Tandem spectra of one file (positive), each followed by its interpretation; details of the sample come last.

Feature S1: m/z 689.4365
(110.071, 42.6) (C5H8N3+), (178.134, 15.3) (C10H16N3+), (183.149, 11.6) (C10H19N2O+), (211.144, 7.6) (C11H19N2O2+), (223.156, 41.7) (C11H19N4O+), (229.155, 100.0) (C11H21N2O3+), (251.150, 31.3) (C12H19N4O2+), (439.292, 11.8), (461.287, 9.7) (C23H37N6O4+), (689.435, 21.1) (C34H57N8O7+ precursor)
ID: [M+H]+ of C34H56N8O7; a weak lead is CC(C)CC(NC(=O)C1CCCN1C(=O)C(CC(C)C)NC(=O)C1CCCN1C(=O)C(CC(C)C)NC(=O)C(N)Cc1cnc[nH]1)C(=O)O or something close to it. (p = 0.51). Observed at 2.7 min.
Chance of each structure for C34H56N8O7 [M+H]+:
  CC(C)CC(NC(=O)C1CCCN1C(=O)C(CC(C)C)NC(=O)C1CCCN1C(=O)C(CC(C)C)NC(=O)C(N)Cc1cnc[nH]1)C(=O)O (0.31)
  CC(C)CC(N)C(=O)NC(Cc1cnc[nH]1)C(=O)NC(CC(C)C)C(=O)N1CCCC1C(=O)NC(CC(C)C)C(=O)N1CCCC1C(=O)O (0.04)
  none of these (0.65)

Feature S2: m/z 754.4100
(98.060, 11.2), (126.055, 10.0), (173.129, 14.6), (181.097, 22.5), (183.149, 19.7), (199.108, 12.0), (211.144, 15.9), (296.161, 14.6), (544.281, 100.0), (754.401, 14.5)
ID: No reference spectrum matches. Formula: undetermined. Low-mass fragments fit 126.055 C6H8NO2+, 98.060 C5H8NO+. Observed at 2.7 min.

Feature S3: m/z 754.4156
(98.060, 11.7) (C5H8NO+), (126.055, 9.5) (C6H8NO2+), (173.129, 15.3) (C8H17N2O2+), (181.097, 17.5) (C9H13N2O2+), (183.150, 17.2) (C10H19N2O+), (199.108, 11.0) (C9H15N2O3+), (211.144, 11.9) (C11H19N2O2+), (296.160, 13.7) (C14H22N3O4+), (447.227, 10.5) (C19H35N4O6S+), (544.280, 100.0)
ID: Ion C35H60N7O9S+, likely [M+H]+ of C35H59N7O9S; structure open. (p = 0.78). Observed at 2.7 min.
Chance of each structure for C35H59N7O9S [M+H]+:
  CCC(C)C(NC(=O)C1CCCN1)C(=O)N1CCCC1C(=O)N1CCCC1C(=O)NC(C(=O)NC(C(=O)NC(CCSC)C(=O)O)C(C)C)C(C)O (in silico) (0.11)
  none of these (0.89)

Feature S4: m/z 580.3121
(138.052, 5.2) (C5H9NNaO2+), (235.106, 3.4) (C10H16N2NaO3+), (239.137, 6.3) (C10H20N2NaO3+), (336.190, 18.5) (C15H27N3NaO4+), (382.175, 2.6), (387.237, 2.2) (C19H32N4NaO3+), (433.243, 42.6), (580.312, 100.0) (C29H43N5NaO6+ precursor)
ID: [M+Na]+ of C29H43N5O6; probably CC(C)C(N)C(=O)NC(C(=O)N1CCCC1C(=O)N1CCCC1C(=O)NC(Cc1ccccc1)C(=O)O)C(C)C or a near isomer. (p = 0.78). Observed at 2.7 min.
Chance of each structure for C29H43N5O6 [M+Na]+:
  CC(C)C(N)C(=O)NC(C(=O)N1CCCC1C(=O)N1CCCC1C(=O)NC(Cc1ccccc1)C(=O)O)C(C)C (0.78)
  none of these (0.22)

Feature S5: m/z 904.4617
(84.917, 5.3), (161.082, 5.4), (205.125, 6.1), (485.335, 6.6), (628.336, 7.7), (755.405, 7.6), (773.409, 8.8), (886.447, 47.9) (C42H64N9O10S+), (887.429, 70.5), (904.460, 100.0) (C42H66N9O11S+ precursor)
ID: Best ion formula, uncertain: C42H66N9O11S+. A better scan would help confirm this. (p = 0.73). Observed at 2.8 min.

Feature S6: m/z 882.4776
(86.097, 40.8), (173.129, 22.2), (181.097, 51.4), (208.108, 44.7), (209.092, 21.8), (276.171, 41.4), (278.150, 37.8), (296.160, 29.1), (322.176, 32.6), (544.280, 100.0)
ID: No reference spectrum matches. Formula: undetermined. Low-mass fragments fit 173.129 C8H17N2O2+, 86.097 C5H12N+. Possible markers: 86.097 (leucine or isoleucine immonium). Observed at 2.8 min.

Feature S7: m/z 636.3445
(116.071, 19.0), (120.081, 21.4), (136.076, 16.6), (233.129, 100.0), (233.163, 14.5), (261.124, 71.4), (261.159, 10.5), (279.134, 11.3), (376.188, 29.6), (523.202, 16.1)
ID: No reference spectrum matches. Formula: undetermined. Low-mass fragments fit 136.076 C8H10NO+, 120.081 C8H10N+, 116.071 C5H10NO2+. Possible markers: 136.076 (tyrosine immonium), 120.081 (phenylalanine immonium). Observed at 2.8 min.

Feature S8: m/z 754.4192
(98.060, 9.8) (C5H8NO+), (173.129, 14.1) (C8H17N2O2+), (181.097, 19.6) (C9H13N2O2+), (183.149, 19.5) (C10H19N2O+), (199.108, 13.1) (C9H15N2O3+), (211.144, 15.0) (C11H19N2O2+), (296.160, 13.4) (C14H22N3O4+), (395.229, 10.4), (544.280, 100.0), (754.418, 11.9) (C35H60N7O9S+ precursor)
ID: Ion C35H60N7O9S+, likely [M+H]+ of C35H59N7O9S; structure open. (p = 0.79). Observed at 2.8 min.
Chance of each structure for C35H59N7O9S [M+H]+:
  CCC(C)C(NC(=O)C1CCCN1)C(=O)N1CCCC1C(=O)N1CCCC1C(=O)NC(C(=O)NC(C(=O)NC(CCSC)C(=O)O)C(C)C)C(C)O (in silico) (0.11)
  none of these (0.89)

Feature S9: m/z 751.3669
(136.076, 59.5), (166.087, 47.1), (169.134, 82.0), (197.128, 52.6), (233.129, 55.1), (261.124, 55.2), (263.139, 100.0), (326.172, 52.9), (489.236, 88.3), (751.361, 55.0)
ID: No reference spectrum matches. Formula: undetermined. Low-mass fragments fit 169.134 C9H17N2O+, 166.087 C9H12NO2+, 136.076 C8H10NO+. Possible markers: 136.076 (tyrosine immonium). Observed at 2.8 min.

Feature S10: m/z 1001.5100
(120.081, 32.8) (C8H10N+), (136.076, 35.0) (C8H10NO+), (155.082, 92.6) (C7H11N2O2+), (183.149, 100.0) (C10H19N2O+), (230.114, 73.9) (C9H16N3O4+), (233.129, 36.7) (C13H17N2O2+), (252.134, 45.9) (C12H18N3O3+), (337.224, 82.1), (365.220, 28.8), (594.325, 26.0)
ID: [M+H]+ of C50H68N10O12; a weak lead is CCC(C)C(NC(=O)C1CCCN1C(=O)CNC(=O)C1CCCN1C(=O)C(Cc1ccccc1)NC(=O)C1CCCN1C(=O)C(N)Cc1ccc(O)cc1)C(=O)N1CCCC1C(=O)NC(CC(N)=O)C(=O)O or something close to it. (p = 0.52). Observed at 2.8 min.
Chance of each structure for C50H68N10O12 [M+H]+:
  CCC(C)C(NC(=O)C1CCCN1C(=O)CNC(=O)C1CCCN1C(=O)C(Cc1ccccc1)NC(=O)C1CCCN1C(=O)C(N)Cc1ccc(O)cc1)C(=O)N1CCCC1C(=O)NC(CC(N)=O)C(=O)O (0.39)
  none of these (0.61)

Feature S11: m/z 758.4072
(120.081, 7.1) (C8H10N+), (199.108, 35.1) (C9H15N2O3+), (217.134, 37.9) (C13H17N2O+), (227.103, 47.3) (C10H15N2O4+), (229.119, 16.1) (C10H17N2O4+), (245.131, 13.9), (268.166, 5.6) (C13H22N3O3+), (344.182, 100.0), (588.304, 27.9) (C29H42N5O8+), (758.401, 6.6) (C37H56N7O10+ precursor)
ID: Ion C37H56N7O10+, likely [M+H]+ of C37H55N7O10; structure open. (p = 0.85). Observed at 2.8 min.
Chance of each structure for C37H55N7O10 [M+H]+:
  CC(NC(=O)C(N)C(C)C)C(=O)N1CCCC1C(=O)NC(Cc1ccccc1)C(=O)N1CCCC1C(=O)NC(CCC(=O)O)C(=O)NC(C(=O)O)C(C)C (in silico) (0.22)
  none of these (0.78)

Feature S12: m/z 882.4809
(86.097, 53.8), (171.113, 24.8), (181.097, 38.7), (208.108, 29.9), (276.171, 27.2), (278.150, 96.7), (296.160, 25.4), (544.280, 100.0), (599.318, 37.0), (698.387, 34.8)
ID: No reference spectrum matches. Formula: undetermined. Low-mass fragments fit 171.113 C8H15N2O2+, 86.097 C5H12N+. Possible markers: 86.097 (leucine or isoleucine immonium). Observed at 2.8 min.

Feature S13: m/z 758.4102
(86.097, 5.9) (C5H12N+), (120.081, 6.3) (C8H10N+), (199.108, 47.9) (C9H15N2O3+), (217.134, 42.2) (C13H17N2O+), (227.103, 76.2) (C10H15N2O4+), (229.118, 23.3) (C10H17N2O4+), (245.129, 16.4) (C14H17N2O2+), (344.182, 100.0), (588.304, 24.0) (C29H42N5O8+), (758.401, 14.0) (C37H56N7O10+ precursor)
ID: Ion C37H56N7O10+, likely [M+H]+ of C37H55N7O10; structure open. (p = 0.81). Observed at 2.9 min.
Chance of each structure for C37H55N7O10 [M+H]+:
  CC(NC(=O)C(N)C(C)C)C(=O)N1CCCC1C(=O)NC(Cc1ccccc1)C(=O)N1CCCC1C(=O)NC(CCC(=O)O)C(=O)NC(C(=O)O)C(C)C (in silico) (0.15)
  none of these (0.85)

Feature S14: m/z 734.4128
(86.097, 21.0) (C5H12N+), (171.113, 20.4) (C8H15N2O2+), (199.108, 17.4) (C9H15N2O3+), (219.134, 16.7) (C9H19N2O4+), (268.166, 8.2) (C13H22N3O3+), (278.149, 27.2) (C14H20N3O3+), (296.160, 16.5) (C14H22N3O4+), (316.187, 16.5), (343.185, 8.3), (413.240, 100.0)
ID: Best ion formula, uncertain: C35H56N7O10+. (p = 0.55). Observed at 2.9 min.

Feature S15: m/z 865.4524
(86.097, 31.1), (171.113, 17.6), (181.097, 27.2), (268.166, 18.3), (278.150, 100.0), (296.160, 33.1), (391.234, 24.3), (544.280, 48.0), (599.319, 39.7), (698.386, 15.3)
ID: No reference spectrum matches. Formula: undetermined. Low-mass fragments fit 171.113 C8H15N2O2+, 86.097 C5H12N+. Possible markers: 86.097 (leucine or isoleucine immonium). Observed at 2.9 min.

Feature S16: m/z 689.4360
(86.097, 12.4) (C5H12N+), (110.071, 42.3) (C5H8N3+), (178.134, 13.3) (C10H16N3+), (183.149, 11.4) (C10H19N2O+), (223.155, 37.3) (C11H19N4O+), (229.155, 100.0) (C11H21N2O3+), (251.151, 37.8) (C12H19N4O2+), (439.292, 16.0), (461.286, 10.0) (C23H37N6O4+), (689.437, 17.3) (C34H57N8O7+ precursor)
ID: [M+H]+ of C34H56N8O7; a weak lead is CC(C)CC(NC(=O)C1CCCN1C(=O)C(CC(C)C)NC(=O)C1CCCN1C(=O)C(CC(C)C)NC(=O)C(N)Cc1cnc[nH]1)C(=O)O or something close to it. (p = 0.51). Observed at 2.9 min.
Chance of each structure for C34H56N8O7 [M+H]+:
  CC(C)CC(NC(=O)C1CCCN1C(=O)C(CC(C)C)NC(=O)C1CCCN1C(=O)C(CC(C)C)NC(=O)C(N)Cc1cnc[nH]1)C(=O)O (0.31)
  CC(C)CC(N)C(=O)NC(Cc1cnc[nH]1)C(=O)NC(CC(C)C)C(=O)N1CCCC1C(=O)NC(CC(C)C)C(=O)N1CCCC1C(=O)O (0.04)
  none of these (0.65)

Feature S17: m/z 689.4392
(86.097, 41.1) (C5H12N+), (110.071, 52.1) (C5H8N3+), (120.080, 17.2) (C8H10N+), (217.134, 16.4) (C13H17N2O+), (223.156, 43.5) (C11H19N4O+), (229.155, 100.0) (C11H21N2O3+), (251.150, 44.9), (439.292, 19.4), (491.233, 51.8), (689.441, 21.6) (C34H57N8O7+ precursor)
ID: [M+H]+ of C34H56N8O7; a weak lead is CC(C)CC(NC(=O)C1CCCN1C(=O)C(CC(C)C)NC(=O)C1CCCN1C(=O)C(CC(C)C)NC(=O)C(N)Cc1cnc[nH]1)C(=O)O or something close to it. A better scan would help confirm this. (p = 0.50). Observed at 2.9 min.
Chance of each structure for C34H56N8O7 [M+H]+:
  CC(C)CC(NC(=O)C1CCCN1C(=O)C(CC(C)C)NC(=O)C1CCCN1C(=O)C(CC(C)C)NC(=O)C(N)Cc1cnc[nH]1)C(=O)O (0.25)
  CC(C)CC(N)C(=O)NC(Cc1cnc[nH]1)C(=O)NC(CC(C)C)C(=O)N1CCCC1C(=O)NC(CC(C)C)C(=O)N1CCCC1C(=O)O (0.03)
  none of these (0.72)

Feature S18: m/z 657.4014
(98.060, 5.4) (C5H8NO+), (126.055, 6.9) (C6H8NO2+), (169.134, 3.3), (171.150, 11.0) (C9H19N2O+), (197.129, 5.7) (C10H17N2O2+), (199.144, 10.9) (C10H19N2O2+), (229.154, 2.5), (263.139, 51.6) (C14H19N2O3+), (360.192, 100.0) (C19H26N3O4+), (459.261, 3.0)
ID: [M+H]+ of C34H52N6O7; probably CC(C)C(N)C(=O)NC(C(=O)NC(C(=O)N1CCCC1C(=O)N1CCCC1C(=O)NC(Cc1ccccc1)C(=O)O)C(C)C)C(C)C or a near isomer. (p = 0.71). Observed at 2.9 min.
Chance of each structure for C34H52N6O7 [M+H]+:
  CC(C)C(N)C(=O)NC(C(=O)NC(C(=O)N1CCCC1C(=O)N1CCCC1C(=O)NC(Cc1ccccc1)C(=O)O)C(C)C)C(C)C (0.71)
  none of these (0.29)

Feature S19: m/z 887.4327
(136.076, 5.1) (C8H10NO+), (155.082, 6.2) (C7H11N2O2+), (183.149, 22.4) (C10H19N2O+), (337.224, 9.2) (C17H29N4O3+), (611.311, 5.5), (628.346, 4.7), (657.324, 15.2), (666.367, 5.0), (756.384, 4.8), (887.433, 100.0) (C42H63N8O11S+ precursor)
ID: Best ion formula, uncertain: C42H63N8O11S+. This ion alone may not settle the call. (p = 0.58). Observed at 3.0 min.

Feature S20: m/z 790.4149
(120.081, 29.2) (C8H10N+), (127.087, 17.6) (C6H11N2O+), (136.076, 29.3) (C8H10NO+), (155.082, 35.9) (C7H11N2O2+), (229.155, 100.0) (C11H21N2O3+), (233.129, 21.1) (C13H17N2O2+), (261.124, 13.3) (C14H17N2O3+), (286.176, 26.0) (C13H24N3O4+), (383.231, 38.6), (790.419, 34.0) (C41H56N7O9+ precursor)
ID: [M+H]+ of C41H55N7O9; probably CCC(C)C(NC(=O)C1CCCN1C(=O)CNC(=O)C1CCCN1C(=O)C(Cc1ccccc1)NC(=O)C1CCCN1C(=O)C(N)Cc1ccc(O)cc1)C(=O)O or a near isomer. (p = 0.76). Observed at 3.1 min.
Chance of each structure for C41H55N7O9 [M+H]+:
  CCC(C)C(NC(=O)C1CCCN1C(=O)CNC(=O)C1CCCN1C(=O)C(Cc1ccccc1)NC(=O)C1CCCN1C(=O)C(N)Cc1ccc(O)cc1)C(=O)O (0.76)
  none of these (0.24)

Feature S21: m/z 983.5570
(169.134, 34.7) (C9H17N2O+), (197.128, 38.2) (C10H17N2O2+), (263.138, 38.0), (292.126, 6.1), (295.849, 7.4), (296.197, 27.2) (C15H26N3O3+), (360.192, 100.0), (381.213, 6.3), (606.358, 21.0), (880.224, 6.4)
ID: Ion C48H75N10O12+, likely [M+H]+ of C48H74N10O12; structure open. A better scan would help confirm this. (p = 0.76). Observed at 3.1 min.

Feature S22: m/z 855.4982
(169.134, 16.6) (C9H17N2O+), (171.113, 8.7) (C8H15N2O2+), (197.128, 21.7) (C10H17N2O2+), (199.108, 11.1) (C9H15N2O3+), (263.139, 65.9) (C14H19N2O3+), (296.197, 10.6) (C15H26N3O3+), (298.177, 24.6), (360.192, 100.0), (397.244, 29.2), (496.313, 20.9)
ID: [M+H]+ of C43H66N8O10; a weak lead is CC(C)C(NC(=O)C(NC(=O)C1CCCN1C(=O)C(N)C(C)O)C(C)C)C(=O)NC(C(=O)N1CCCC1C(=O)N1CCCC1C(=O)NC(Cc1ccccc1)C(=O)O)C(C)C or something close to it. (p = 0.64). Observed at 3.1 min.
Chance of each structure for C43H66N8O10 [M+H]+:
  CC(C)C(NC(=O)C(NC(=O)C1CCCN1C(=O)C(N)C(C)O)C(C)C)C(=O)NC(C(=O)N1CCCC1C(=O)N1CCCC1C(=O)NC(Cc1ccccc1)C(=O)O)C(C)C (0.64)
  none of these (0.36)

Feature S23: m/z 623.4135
(86.097, 5.9) (C5H12N+), (157.134, 10.0) (C8H17N2O+), (183.149, 32.6) (C10H19N2O+), (185.129, 9.9) (C9H17N2O2+), (211.144, 16.3) (C11H19N2O2+), (229.155, 100.0) (C11H21N2O3+), (282.181, 22.8) (C14H24N3O3+), (367.271, 5.8) (C19H35N4O3+), (395.265, 9.0) (C20H35N4O4+), (439.292, 13.3) (C22H39N4O5+)
ID: Best ion formula, uncertain: C31H55N6O7+. A better scan would help confirm this. (p = 0.68). Observed at 3.1 min.

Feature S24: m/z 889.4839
(127.087, 16.4) (C6H11N2O+), (136.076, 16.5) (C8H10NO+), (155.082, 32.7) (C7H11N2O2+), (217.134, 31.9) (C13H17N2O+), (229.155, 100.0) (C11H21N2O3+), (245.128, 16.7) (C14H17N2O2+), (263.139, 12.6) (C14H19N2O3+), (286.177, 20.1), (383.229, 80.6), (627.353, 21.4)
ID: [M+H]+ of C46H64N8O10; a weak lead is CCC(C)C(NC(=O)C1CCCN1C(=O)CNC(=O)C1CCCN1C(=O)C(Cc1ccccc1)NC(=O)C1CCCN1C(=O)C(Cc1ccc(O)cc1)NC(=O)C(N)C(C)C)C(=O)O or something close to it. Likely class: Carboxylic acids and derivatives. (p = 0.51). Observed at 3.2 min.
Chance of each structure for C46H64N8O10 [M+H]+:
  CCC(C)C(NC(=O)C1CCCN1C(=O)CNC(=O)C1CCCN1C(=O)C(Cc1ccccc1)NC(=O)C1CCCN1C(=O)C(Cc1ccc(O)cc1)NC(=O)C(N)C(C)C)C(=O)O (0.37)
  CCC(C)C(NC(=O)C1CCCN1C(=O)CNC(=O)C1CCCN1C(=O)C(Cc1ccccc1)NC(=O)C1CCCN1C(=O)C(NC(=O)C(N)Cc1ccc(O)cc1)C(C)C)C(=O)O (in silico) (0.03)
  none of these (0.60)

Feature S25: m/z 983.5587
(126.055, 4.1) (C6H8NO2+), (169.134, 17.2) (C9H17N2O+), (197.129, 4.0), (263.139, 42.4) (C14H19N2O3+), (310.139, 3.9), (360.192, 100.0), (381.213, 7.6), (409.209, 10.6), (459.258, 2.2), (508.277, 7.7)
ID: Best ion formula, uncertain: C48H75N10O12+. A better scan would help confirm this. (p = 0.77). Observed at 3.3 min.

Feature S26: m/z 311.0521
(112.022, 6.0) (C5H6NS+), (114.037, 4.6) (C5H8NS+), (130.032, 2.6), (154.032, 4.6) (C7H8NOS+), (158.027, 21.4) (C6H8NO2S+), (173.071, 6.2) (C10H9N2O+), (190.032, 100.0) (C10H8NOS+), (192.015, 2.7), (277.064, 4.4) (C13H13N2O3S+), (311.052, 55.6) (C13H15N2O3S2+ precursor)
ID: Likely O=C(O)C1CSC(C2CSC(c3ccccc3O)=N2)N1 (C13H14N2O3S2, [M+H]+). Likely class: Carboxylic acids and derivatives. (p = 0.76). Observed at 3.5 min.
Chance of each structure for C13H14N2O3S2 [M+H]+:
  O=C(O)C1CSC(C2CSC(c3ccccc3O)=N2)N1 (0.76)
  none of these (0.24)

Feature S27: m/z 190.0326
(109.847, 4.5), (120.044, 19.8) (C7H6NO+), (163.022, 6.9) (C9H7OS+), (177.786, 4.5), (190.032, 100.0) (C10H8NOS+ precursor)
ID: Best ion formula, uncertain: C10H8NOS+. (p = 0.56). Observed at 3.6 min.

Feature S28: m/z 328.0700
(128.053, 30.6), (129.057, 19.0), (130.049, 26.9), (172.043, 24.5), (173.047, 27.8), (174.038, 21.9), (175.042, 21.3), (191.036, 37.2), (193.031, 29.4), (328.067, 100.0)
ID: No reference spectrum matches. Formula: undetermined. Observed at 4.0 min.

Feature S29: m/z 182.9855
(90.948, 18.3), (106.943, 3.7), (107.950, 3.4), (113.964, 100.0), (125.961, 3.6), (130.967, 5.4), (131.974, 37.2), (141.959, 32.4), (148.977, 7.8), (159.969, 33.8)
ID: Likely inorganic or metal-containing ion. (p = 0.80). Observed at 4.5 min.

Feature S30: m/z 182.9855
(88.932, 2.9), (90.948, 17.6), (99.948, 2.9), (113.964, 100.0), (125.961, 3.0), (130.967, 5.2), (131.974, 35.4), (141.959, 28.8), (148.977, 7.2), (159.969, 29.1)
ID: Likely inorganic or metal-containing ion. (p = 0.80). Observed at 4.5 min.

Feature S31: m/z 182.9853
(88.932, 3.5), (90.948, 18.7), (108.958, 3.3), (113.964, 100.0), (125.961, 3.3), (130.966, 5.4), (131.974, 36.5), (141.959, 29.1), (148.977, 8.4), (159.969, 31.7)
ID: Likely inorganic or metal-containing ion. (p = 0.80). Observed at 4.6 min.

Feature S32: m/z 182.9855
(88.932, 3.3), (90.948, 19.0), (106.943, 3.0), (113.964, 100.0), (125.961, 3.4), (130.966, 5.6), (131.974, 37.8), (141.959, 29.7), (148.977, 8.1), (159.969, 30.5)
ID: Likely inorganic or metal-containing ion. (p = 0.80). Observed at 4.7 min.

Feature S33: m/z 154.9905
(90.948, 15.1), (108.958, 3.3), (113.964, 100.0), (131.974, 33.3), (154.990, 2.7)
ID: Likely inorganic or metal-containing ion. (p = 0.80). Observed at 4.7 min.

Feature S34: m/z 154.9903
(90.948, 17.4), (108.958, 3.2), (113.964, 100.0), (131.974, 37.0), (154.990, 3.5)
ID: Likely inorganic or metal-containing ion. (p = 0.80). Observed at 4.9 min.

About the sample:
Organisms in the study include: Pseudomonas, Bacillus
Acquired on: Q Exactive
Time: 72 hours
Strain: 1606
Dataset: Pseud Bac timecourse
